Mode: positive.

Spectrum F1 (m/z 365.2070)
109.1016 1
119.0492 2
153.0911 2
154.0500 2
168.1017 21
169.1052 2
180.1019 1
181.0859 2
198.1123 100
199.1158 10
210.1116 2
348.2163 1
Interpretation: Ranked ion formulas (unconfirmed): C19H29N2O5+ (76% of fragment height). Top candidate: [M+H]+ of C19H28N2O5. If C19H29N2O5+: main product ions: 198.1123 C10H16NO3+, 168.1017 C9H14NO2+. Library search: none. Observed at 5.1 min.

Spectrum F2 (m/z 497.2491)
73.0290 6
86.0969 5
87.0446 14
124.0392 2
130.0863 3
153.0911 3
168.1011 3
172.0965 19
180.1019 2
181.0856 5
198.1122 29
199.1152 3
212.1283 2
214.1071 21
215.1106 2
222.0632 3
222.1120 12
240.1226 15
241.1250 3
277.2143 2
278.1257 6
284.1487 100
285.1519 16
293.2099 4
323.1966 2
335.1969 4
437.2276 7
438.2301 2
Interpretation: Low-mass fragments fit 87.0446 C4H7O2+, 86.0969 C5H12N+. No confident formula. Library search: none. Observed at 4.9 min.

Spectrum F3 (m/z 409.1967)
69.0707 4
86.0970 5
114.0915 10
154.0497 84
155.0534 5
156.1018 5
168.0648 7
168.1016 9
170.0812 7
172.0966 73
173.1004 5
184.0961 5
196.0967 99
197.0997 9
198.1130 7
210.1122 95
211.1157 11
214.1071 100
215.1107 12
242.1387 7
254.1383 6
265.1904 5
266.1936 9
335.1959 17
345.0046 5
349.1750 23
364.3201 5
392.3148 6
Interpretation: Low-mass fragments fit 170.0812 C8H12NO3+, 156.1018 C8H14NO2+, 154.0497 C7H8NO3+, 114.0915 C6H12NO+. No confident formula. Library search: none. Observed at 4.8 min.

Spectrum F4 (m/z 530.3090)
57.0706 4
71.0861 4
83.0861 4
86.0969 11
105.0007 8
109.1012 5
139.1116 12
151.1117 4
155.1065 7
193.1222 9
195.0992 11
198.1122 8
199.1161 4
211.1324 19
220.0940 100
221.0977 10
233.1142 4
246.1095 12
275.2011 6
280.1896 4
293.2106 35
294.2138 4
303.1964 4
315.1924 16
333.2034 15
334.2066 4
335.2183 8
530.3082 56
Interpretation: Low-mass fragments fit 155.1065 C9H15O2+, 139.1116 C9H15O+, 86.0969 C5H12N+. No confident formula. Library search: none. Observed at 5.1 min.

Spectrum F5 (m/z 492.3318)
67.0549 3
71.0862 6 C5H11+
81.0705 5 C6H9+
83.0861 3
93.0703 6 C7H9+
95.0859 5 C7H11+
97.1016 4 C7H13+
99.0809 7 C6H11O+
105.0700 3
107.0858 5 C8H11+
109.1014 3
121.1014 4
125.0962 6 C8H13O+
133.1010 4
135.1166 5 C10H15+
147.1165 4
149.1323 3
153.0905 5 C9H13O2+
154.0496 7 C7H8NO3+
161.1322 5 C12H17+
163.1116 12 C11H15O+
198.1123 100 C10H16NO3+
199.1157 10
210.1123 7 C11H16NO3+
259.2054 9 C18H27O+
277.2159 14 C18H29O2+
378.2267 9
492.3311 3 precursor
Interpretation: Tentative composition C28H46NO6+. Confidence 0.78. Observed at 5.0 min.

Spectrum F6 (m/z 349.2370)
69.0707 21 C5H9+
81.0704 83 C6H9+
85.0653 48 C5H9O+
95.0495 23 C6H7O+
95.0859 56 C7H11+
99.0808 40 C6H11O+
105.0700 18 C8H9+
107.0856 22 C8H11+
109.1015 65 C8H13+
119.0856 18 C9H11+
121.1013 21 C9H13+
123.0441 60 C7H7O2+
135.1170 25 C10H15+
141.0543 53 C7H9O3+
185.0955 34 C13H13O+
191.1789 17 C14H23+
198.1128 19
203.1063 41 C13H15O2+
209.1897 66 C14H25O+
213.1274 24
221.1167 100 C13H17O3+
225.1265 27
251.1629 23
295.2045 32
313.2155 66
314.2186 16
331.2262 62
349.2372 60 precursor
Interpretation: Likely formula C21H32O4 ([M+H]+, ion C21H33O4+). Confidence 0.80. Observed at 5.1 min.

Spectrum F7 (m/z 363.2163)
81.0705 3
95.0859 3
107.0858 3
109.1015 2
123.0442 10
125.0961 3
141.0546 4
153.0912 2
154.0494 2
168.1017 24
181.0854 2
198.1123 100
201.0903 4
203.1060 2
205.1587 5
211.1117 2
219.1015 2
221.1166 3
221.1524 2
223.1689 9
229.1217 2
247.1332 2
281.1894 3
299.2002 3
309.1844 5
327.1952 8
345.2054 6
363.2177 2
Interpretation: Likely formula C21H30O5 ([M+H]+, ion C21H31O5+). Some main peaks are unassigned, so the spectrum may be mixed. Observed at 4.9 min.

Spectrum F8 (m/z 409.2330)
87.0446 4
128.0342 4 C5H6NO3+
154.0497 29 C7H8NO3+
156.1018 49 C8H14NO2+
157.1050 5
168.1016 14 C9H14NO2+
170.0808 10 C8H12NO3+
172.0966 64 C8H14NO3+
173.0996 5
184.0966 9 C9H14NO3+
196.0968 41 C10H14NO3+
197.0997 4
198.1122 10 C10H16NO3+
210.1121 22 C11H16NO3+
212.0917 6 C10H14NO4+
214.1071 79 C10H16NO4+
215.1108 8
226.1068 4 C11H16NO4+
242.1383 100 C12H20NO4+
243.1415 13
254.1383 90 C13H20NO4+
255.1417 11
287.1742 4
305.1847 9
323.1960 26
324.1995 5
391.2225 16 C21H31N2O5+ (loss of H2O)
409.2323 71 precursor
Interpretation: Tentative composition C21H33N2O6+. Confidence 0.57. Observed at 5.0 min.

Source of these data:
Organisms in the study include: Alternaria sp. CIGOM4, Penicillium echinulatum CONTIG4, Biatriospora sp. CIGOM2, Penicillium sp. CIGOM10
Acquired on: Q Exactive Plus
Extract: methanol-chloroform 1:1, defatted with hexane
Material: fungal solid rice culture extract
Study: SELECTED DEEP SEA SEDIMENT FUNGI CIGOM 20211012
